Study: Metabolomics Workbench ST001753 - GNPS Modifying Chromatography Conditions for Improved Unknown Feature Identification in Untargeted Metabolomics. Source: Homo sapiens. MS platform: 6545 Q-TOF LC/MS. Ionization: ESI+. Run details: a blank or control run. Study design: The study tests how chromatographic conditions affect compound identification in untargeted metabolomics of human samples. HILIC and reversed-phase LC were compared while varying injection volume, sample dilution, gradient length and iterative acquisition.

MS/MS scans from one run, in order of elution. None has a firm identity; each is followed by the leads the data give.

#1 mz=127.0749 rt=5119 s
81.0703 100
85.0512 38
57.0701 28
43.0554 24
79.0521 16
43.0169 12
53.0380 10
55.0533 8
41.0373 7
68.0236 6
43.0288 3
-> Ion C7H11O2+, likely [M+H]+ of C7H10O2; structure open.
Peak assignments: 81.0703 C6H9+ (loss of CH2O2) | 57.0701 C4H9+ (loss of C3H2O2) | 55.0533 C4H7+ (loss of C3H4O2) | 53.0380 C4H5+ (loss of C3H6O2) | 43.0554 C3H7+ (loss of C4H4O2) | 43.0169 C2H3O+ (loss of C5H8O)

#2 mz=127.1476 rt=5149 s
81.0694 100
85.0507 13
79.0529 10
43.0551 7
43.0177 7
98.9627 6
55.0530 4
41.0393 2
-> Tentative composition C9H19+. This spectrum alone may not be enough to confirm it. Some main peaks are unassigned, so the spectrum may be mixed.

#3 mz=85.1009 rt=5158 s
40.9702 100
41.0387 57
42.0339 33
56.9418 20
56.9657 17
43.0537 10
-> Ion formula C6H13+; adduct and structure open. Some main peaks are unassigned, so the spectrum may be mixed.

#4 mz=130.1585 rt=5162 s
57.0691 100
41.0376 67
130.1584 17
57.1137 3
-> Ion formula C8H20N+; adduct and structure open. This scan alone may not settle the call.
Peak assignments: 130.1584 C8H20N+ (precursor) | 57.0691 C4H9+ (loss of C4H11N) | 41.0376 C3H5+ (loss of C5H15N)

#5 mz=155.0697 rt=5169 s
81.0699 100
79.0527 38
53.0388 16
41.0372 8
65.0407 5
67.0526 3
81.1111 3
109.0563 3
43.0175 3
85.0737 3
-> Tentative composition C8H11O3+. This spectrum alone may not be enough to confirm it.
Peak assignments: 81.0699 C6H9+ (loss of C2H2O3) | 53.0388 C4H5+

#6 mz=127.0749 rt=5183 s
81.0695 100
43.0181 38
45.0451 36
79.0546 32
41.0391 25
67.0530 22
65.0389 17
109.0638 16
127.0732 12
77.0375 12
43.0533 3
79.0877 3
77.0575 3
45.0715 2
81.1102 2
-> Ion C7H11O2+, likely [M+H]+ of C7H10O2; structure open.
Peak assignments: 109.0638 C7H9O+ (loss of H2O) | 81.0695 C6H9+ (loss of CH2O2) | 79.0546 C6H7+ (loss of CH4O2) | 77.0375 C6H5+ (loss of CH6O2) | 65.0389 C5H5+ (loss of C2H6O2) | 43.0181 C2H3O+ (loss of C5H8O) | 41.0391 C3H5+ (loss of C4H6O2)

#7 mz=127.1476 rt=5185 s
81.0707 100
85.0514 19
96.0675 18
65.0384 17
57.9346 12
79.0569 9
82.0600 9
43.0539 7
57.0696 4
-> Tentative composition C9H19+. Some main peaks are unassigned, so the spectrum may be mixed.

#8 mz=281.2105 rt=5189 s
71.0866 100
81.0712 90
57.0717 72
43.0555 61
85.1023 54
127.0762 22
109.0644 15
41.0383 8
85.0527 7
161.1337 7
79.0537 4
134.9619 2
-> Small ions: 127.0762 C7H11O2+, 85.1023 C6H13+, 71.0866 C5H11+, 41.0383 C3H5+.

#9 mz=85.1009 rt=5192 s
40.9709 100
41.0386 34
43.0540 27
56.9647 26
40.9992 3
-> Ion formula C6H13+; adduct and structure open. Some main peaks are unassigned, so the spectrum may be mixed.

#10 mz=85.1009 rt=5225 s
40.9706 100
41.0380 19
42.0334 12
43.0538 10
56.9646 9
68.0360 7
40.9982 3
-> Ion formula C6H13+; adduct and structure open. Some main peaks are unassigned, so the spectrum may be mixed.

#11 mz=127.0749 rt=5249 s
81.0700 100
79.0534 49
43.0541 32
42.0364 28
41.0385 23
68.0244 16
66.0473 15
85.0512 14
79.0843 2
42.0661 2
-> Ion C7H11O2+, likely [M+H]+ of C7H10O2; structure open.
Peak assignments: 81.0700 C6H9+ (loss of CH2O2) | 79.0534 C6H7+ (loss of CH4O2) | 43.0541 C3H7+ (loss of C4H4O2) | 41.0385 C3H5+ (loss of C4H6O2)

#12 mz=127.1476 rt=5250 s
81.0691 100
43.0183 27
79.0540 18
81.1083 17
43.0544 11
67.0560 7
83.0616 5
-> Tentative composition C9H19+. This spectrum alone may not be enough to confirm it. Some main peaks are unassigned, so the spectrum may be mixed.

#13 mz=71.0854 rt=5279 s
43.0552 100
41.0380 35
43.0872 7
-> Ion formula C5H11+; adduct and structure open.
Peak assignments: 43.0552 C3H7+ (loss of C2H4) | 41.0380 C3H5+ (loss of C2H6)

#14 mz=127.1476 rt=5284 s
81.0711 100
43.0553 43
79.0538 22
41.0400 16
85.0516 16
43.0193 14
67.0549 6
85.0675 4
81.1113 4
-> Tentative composition C9H19+. This spectrum alone may not be enough to confirm it. Some main peaks are unassigned, so the spectrum may be mixed.

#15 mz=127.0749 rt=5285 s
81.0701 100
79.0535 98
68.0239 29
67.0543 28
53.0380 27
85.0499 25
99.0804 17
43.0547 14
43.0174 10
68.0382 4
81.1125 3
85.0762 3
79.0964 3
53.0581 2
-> Ion C7H11O2+, likely [M+H]+ of C7H10O2; structure open.
Peak assignments: 99.0804 C6H11O+ (loss of CO) | 81.0701 C6H9+ (loss of CH2O2) | 79.0535 C6H7+ (loss of CH4O2) | 67.0543 C5H7+ (loss of C2H4O2) | 53.0380 C4H5+ (loss of C3H6O2) | 43.0547 C3H7+ (loss of C4H4O2) | 43.0174 C2H3O+ (loss of C5H8O)

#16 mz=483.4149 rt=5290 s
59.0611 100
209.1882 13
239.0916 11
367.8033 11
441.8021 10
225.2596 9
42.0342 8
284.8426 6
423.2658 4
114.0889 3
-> Small ions: 59.0611 C2H7N2+, 42.0342 C2H4N+.

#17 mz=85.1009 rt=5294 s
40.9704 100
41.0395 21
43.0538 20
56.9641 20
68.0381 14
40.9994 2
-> Ion formula C6H13+; adduct and structure open. Some main peaks are unassigned, so the spectrum may be mixed.

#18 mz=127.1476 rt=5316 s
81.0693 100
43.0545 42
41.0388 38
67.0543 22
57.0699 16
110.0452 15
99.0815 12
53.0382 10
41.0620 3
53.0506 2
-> Ion formula C9H19+; adduct and structure open.

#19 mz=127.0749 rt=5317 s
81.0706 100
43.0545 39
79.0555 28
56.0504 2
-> Ion C7H11O2+, likely [M+H]+ of C7H10O2; structure open.
Peak assignments: 81.0706 C6H9+ (loss of CH2O2) | 43.0545 C3H7+ (loss of C4H4O2)
